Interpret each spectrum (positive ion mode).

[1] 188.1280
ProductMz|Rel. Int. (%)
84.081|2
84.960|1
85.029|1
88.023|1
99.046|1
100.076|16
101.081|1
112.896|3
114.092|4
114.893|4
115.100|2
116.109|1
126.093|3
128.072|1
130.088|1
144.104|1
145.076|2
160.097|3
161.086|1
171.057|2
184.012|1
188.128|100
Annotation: Best ion formula, uncertain: C9H18NO3+. RT 0.3 min.
Assigned peaks: 84.081 = C5H10N+; 85.029 = C4H5O2+; 100.076 = C5H10NO+ loss of C4H8O2; 114.092 = C6H12NO+ loss of C3H6O2; 116.109 = C6H14NO+ loss of C3H4O2; 126.093 = C7H12NO+ loss of C2H6O2; 128.072 = C6H10NO2+ loss of C3H8O; 130.088 = C6H12NO2+ loss of C3H6O; 144.104 = C7H14NO2+ loss of C2H4O; 160.097 = C7H14NO3+ loss of C2H4; 188.128 = precursor

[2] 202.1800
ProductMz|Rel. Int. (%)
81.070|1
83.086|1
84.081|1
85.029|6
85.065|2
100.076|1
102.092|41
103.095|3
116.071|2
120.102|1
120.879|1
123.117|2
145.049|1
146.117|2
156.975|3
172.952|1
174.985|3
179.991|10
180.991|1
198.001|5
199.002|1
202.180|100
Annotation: Tentatively 4-Hydroxy-1-(2-hydroxyethyl)-2,2,6,6-tetramethylpiperidine, CC1(C)CC(O)CC(C)(C)N1CCO or a related isomer (C11H23NO2, [M+H]+). RT 0.3 min.
Candidates for C11H23NO2 [M+H]+, with the chance of each: 4-Hydroxy-1-(2-hydroxyethyl)-2,2,6,6-tetramethylpiperidine, CC1(C)CC(O)CC(C)(C)N1CCO: 0.28; other: 0.72
Assigned peaks: 85.029 = C4H5O2+; 85.065 = C5H9O+; 102.092 = C5H12NO+; 116.071 = C5H10NO2+ loss of C6H14; 146.117 = C7H16NO2+ loss of C4H8; 202.180 = precursor

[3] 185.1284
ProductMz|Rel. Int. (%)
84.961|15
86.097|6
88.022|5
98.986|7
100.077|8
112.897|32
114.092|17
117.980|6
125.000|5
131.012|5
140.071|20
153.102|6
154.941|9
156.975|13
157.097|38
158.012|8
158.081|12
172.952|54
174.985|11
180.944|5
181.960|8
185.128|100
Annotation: Best ion formula, uncertain: C9H17N2O2+. RT 0.3 min.

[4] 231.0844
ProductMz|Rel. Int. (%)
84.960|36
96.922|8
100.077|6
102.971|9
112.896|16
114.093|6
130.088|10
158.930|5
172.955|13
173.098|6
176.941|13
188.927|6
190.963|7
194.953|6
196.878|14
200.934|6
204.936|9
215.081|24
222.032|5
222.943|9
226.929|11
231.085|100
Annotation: Best ion formula, uncertain: C9H12N4NaO2+. Another ion of the same compound would help confirm this. RT 0.3 min.

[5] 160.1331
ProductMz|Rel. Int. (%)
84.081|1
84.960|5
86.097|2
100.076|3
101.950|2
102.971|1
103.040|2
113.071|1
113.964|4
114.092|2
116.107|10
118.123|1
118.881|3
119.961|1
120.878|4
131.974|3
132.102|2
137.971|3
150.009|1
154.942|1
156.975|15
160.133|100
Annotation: The ion is C8H18NO2+. RT 0.3 min.

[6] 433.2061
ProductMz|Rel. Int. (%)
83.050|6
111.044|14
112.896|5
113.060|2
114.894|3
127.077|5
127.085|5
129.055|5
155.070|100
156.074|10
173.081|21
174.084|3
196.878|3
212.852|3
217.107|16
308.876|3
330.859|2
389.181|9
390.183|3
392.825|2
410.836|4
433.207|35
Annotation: Tentatively 1,4,7,14,17,20-hexaoxacyclohexacosane-8,13,21,26-tetrone, O=C1CCCCC(=O)OCCOCCOC(=O)CCCCC(=O)OCCOCCO1 (C20H32O10, [M+H]+). Likely class: Carboxylic acids and derivatives. RT 0.3 min.
Candidates for C20H32O10 [M+H]+, with the chance of each: 1,4,7,14,17,20-hexaoxacyclohexacosane-8,13,21,26-tetrone, O=C1CCCCC(=O)OCCOCCOC(=O)CCCCC(=O)OCCOCCO1: 0.66; other: 0.34
Assigned peaks: 83.050 = C5H7O+; 111.044 = C6H7O2+; 127.077 = C7H11O2+; 129.055 = C6H9O3+; 173.081 = C8H13O4+; 217.107 = C10H17O5+; 389.181 = C18H29O9+ loss of C2H4O; 433.207 = precursor

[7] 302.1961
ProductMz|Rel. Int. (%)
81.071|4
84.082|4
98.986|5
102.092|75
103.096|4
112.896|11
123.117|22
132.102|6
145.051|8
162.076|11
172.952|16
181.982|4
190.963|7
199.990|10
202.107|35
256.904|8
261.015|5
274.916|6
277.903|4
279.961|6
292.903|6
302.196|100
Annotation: Best ion formula, uncertain: C15H28NO5+. RT 0.4 min.
Assigned peaks: 81.071 = C6H9+; 84.082 = C5H10N+; 102.092 = C5H12NO+; 123.117 = C9H15+; 132.102 = C6H14NO2+; 145.051 = C6H9O4+; 162.076 = C6H12NO4+; 202.107 = C9H16NO4+; 302.196 = precursor

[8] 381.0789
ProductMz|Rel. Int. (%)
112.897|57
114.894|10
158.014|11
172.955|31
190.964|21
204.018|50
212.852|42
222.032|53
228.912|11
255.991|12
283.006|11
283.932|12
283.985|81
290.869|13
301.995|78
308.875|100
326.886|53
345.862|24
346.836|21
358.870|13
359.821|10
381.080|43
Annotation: Reads as inorganic or metal-containing ion. RT 0.4 min.

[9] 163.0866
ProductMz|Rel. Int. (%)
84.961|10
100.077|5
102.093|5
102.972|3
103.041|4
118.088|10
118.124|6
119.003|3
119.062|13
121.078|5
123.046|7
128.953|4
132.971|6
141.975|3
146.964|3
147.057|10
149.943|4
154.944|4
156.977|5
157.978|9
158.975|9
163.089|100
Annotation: Fragments with one fitting formula: 118.088 C5H12NO2+, 102.093 C5H12NO+, 100.077 C5H10NO+. RT 0.4 min.

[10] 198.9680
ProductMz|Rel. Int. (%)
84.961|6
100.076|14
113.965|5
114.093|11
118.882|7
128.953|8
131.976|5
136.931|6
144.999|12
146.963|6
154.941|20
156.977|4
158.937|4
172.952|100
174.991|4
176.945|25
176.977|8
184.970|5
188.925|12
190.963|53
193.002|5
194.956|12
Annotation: Reads as inorganic or metal-containing ion. RT 0.4 min.

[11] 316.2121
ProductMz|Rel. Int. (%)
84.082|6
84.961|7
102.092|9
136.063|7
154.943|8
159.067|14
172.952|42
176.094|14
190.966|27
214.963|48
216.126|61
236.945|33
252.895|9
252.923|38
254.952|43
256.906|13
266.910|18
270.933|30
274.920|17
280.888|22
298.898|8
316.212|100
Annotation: The ion is C16H30NO5+. A better scan would help confirm this. Some main peaks are unassigned, so the spectrum may be mixed. RT 0.4 min.

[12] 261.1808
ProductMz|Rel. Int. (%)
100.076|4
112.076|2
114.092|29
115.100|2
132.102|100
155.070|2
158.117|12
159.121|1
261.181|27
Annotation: Best ion formula, uncertain: C12H25N2O4+. RT 0.4 min.
Assigned peaks: 114.092 = C6H12NO+; 132.102 = C6H14NO2+; 158.117 = C8H16NO2+; 261.181 = precursor

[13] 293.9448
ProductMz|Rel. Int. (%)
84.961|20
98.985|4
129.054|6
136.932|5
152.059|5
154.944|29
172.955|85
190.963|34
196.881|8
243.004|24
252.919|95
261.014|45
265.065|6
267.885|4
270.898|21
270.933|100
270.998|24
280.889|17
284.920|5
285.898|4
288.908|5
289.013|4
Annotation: Reads as inorganic or metal-containing ion. RT 0.4 min.

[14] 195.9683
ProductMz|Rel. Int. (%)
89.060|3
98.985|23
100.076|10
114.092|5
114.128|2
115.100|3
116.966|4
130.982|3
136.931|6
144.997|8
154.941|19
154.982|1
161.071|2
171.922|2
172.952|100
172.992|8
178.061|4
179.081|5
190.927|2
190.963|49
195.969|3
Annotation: Reads as inorganic or metal-containing ion. RT 0.4 min.

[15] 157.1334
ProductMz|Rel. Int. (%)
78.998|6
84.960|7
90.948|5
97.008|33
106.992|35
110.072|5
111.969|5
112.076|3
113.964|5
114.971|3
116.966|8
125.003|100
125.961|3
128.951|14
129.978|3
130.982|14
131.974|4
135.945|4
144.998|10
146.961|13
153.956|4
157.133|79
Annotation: Best ion formula, uncertain: C8H17N2O+. A better scan would help confirm this. Some main peaks are unassigned, so the spectrum may be mixed. RT 0.4 min.

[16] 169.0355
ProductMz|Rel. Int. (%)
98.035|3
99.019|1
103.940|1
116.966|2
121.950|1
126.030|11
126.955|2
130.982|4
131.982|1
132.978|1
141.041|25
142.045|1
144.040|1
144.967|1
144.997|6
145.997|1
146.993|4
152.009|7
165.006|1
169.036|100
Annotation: Tentatively Uric acid, O=c1[nH]c(=O)c2[nH]c(O)nc2[nH]1 (C5H4N4O3, [M+H]+). Likely class: Imidazopyrimidines. A better scan would help confirm this. RT 0.4 min.
Candidates for C5H4N4O3 [M+H]+, with the chance of each: Uric acid, O=c1[nH]c(=O)c2[nH]c(O)nc2[nH]1: 0.58; 2,4-dihydro-1H-pyrazolo[4,3-d]pyrimidine-3,5,7-trione, O=c1[nH]c(=O)c2[nH][nH]c(=O)c2[nH]1: 0.11; other: 0.31
Assigned peaks: 98.035 = C3H4N3O+ loss of C2HNO2; 126.030 = C4H4N3O2+ loss of HNCO; 141.041 = C4H5N4O2+ loss of CO; 169.036 = precursor

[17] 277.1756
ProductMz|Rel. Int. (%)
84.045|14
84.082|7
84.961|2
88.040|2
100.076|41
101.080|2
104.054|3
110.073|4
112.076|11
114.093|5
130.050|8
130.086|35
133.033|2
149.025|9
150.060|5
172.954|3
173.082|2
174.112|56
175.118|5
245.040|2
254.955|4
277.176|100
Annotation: C12H25N2O5+; most likely C12H24N2O5 as [M+H]+. No structure assigned. RT 0.4 min.
Candidates for C12H24N2O5 [M+H]+, with the chance of each: [O-][N+]1(CCOCC[N+]2([O-])CCOCC2)CCOCC1 (in silico): 0.15; 4-[2-(2-morpholin-4-yloxyethoxy)ethoxy]morpholine, C(CON1CCOCC1)OCCON1CCOCC1: 0.04; other: 0.81
Assigned peaks: 84.045 = C4H6NO+; 84.082 = C5H10N+; 100.076 = C5H10NO+; 112.076 = C6H10NO+; 114.093 = C6H12NO+; 130.050 = C5H8NO3+; 130.086 = C6H12NO2+; 174.112 = C8H16NO3+; 277.176 = precursor

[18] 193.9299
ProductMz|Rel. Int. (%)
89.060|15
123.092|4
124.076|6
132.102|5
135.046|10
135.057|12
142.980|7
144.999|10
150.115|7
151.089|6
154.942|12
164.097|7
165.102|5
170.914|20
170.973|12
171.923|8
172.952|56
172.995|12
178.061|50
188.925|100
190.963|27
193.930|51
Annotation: Likely iron adduct ion: FeC3H5NO3Cl+. RT 0.4 min.

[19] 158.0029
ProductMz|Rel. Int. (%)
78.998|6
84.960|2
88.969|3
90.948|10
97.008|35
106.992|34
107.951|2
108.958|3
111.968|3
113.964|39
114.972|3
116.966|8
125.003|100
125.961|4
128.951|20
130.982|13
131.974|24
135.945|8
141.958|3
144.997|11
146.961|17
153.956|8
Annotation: Reads as inorganic or metal-containing ion. RT 0.4 min.

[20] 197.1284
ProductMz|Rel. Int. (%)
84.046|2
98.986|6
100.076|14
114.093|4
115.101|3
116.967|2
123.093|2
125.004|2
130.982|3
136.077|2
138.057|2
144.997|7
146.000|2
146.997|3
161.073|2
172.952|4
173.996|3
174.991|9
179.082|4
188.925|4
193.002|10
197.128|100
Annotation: Best ion formula, uncertain: C10H17N2O2+. RT 0.4 min.

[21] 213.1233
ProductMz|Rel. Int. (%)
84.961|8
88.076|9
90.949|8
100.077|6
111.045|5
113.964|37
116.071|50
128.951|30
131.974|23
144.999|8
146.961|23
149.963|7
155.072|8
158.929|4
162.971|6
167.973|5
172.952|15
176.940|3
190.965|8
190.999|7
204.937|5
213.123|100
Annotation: The ion is C10H17N2O3+. Possibly formed in the source. RT 0.4 min.

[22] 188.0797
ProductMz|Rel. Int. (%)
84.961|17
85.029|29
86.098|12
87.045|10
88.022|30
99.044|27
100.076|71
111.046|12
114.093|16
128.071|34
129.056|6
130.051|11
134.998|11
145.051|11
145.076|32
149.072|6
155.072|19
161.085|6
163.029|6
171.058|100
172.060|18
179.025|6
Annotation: Fragments with one fitting formula: 114.093 C6H12NO+, 111.046 C6H7O2+. RT 0.5 min.

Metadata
Species: Homo sapiens
Mass spectrometer: Q Exactive
Preparation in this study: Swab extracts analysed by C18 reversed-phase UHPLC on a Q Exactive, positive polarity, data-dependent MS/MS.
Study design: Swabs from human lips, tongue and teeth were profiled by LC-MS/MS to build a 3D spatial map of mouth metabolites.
Material: mouth swab
Method: C18 RP-UHPLC, Q Exactive, positive mode
Data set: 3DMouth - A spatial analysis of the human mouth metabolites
Keywords: Human, Swab, Mouth, Teeth
Repository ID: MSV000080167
